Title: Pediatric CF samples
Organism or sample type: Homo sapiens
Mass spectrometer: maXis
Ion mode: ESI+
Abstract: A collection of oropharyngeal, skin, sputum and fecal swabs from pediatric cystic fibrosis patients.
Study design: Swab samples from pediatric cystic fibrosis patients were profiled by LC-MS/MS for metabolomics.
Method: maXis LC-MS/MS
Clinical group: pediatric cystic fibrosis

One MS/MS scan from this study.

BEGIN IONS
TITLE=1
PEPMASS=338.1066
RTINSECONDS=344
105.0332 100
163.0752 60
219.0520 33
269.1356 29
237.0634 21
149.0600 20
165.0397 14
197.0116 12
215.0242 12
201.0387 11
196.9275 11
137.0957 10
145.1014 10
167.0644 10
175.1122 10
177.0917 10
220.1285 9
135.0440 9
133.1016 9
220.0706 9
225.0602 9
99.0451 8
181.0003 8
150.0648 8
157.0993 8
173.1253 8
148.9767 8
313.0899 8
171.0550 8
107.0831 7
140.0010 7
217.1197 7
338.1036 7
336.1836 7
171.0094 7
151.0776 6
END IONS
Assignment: Fragments with one fitting formula: 145.1014 C11H13+, 137.0957 C9H13O+, 133.1016 C10H13+.
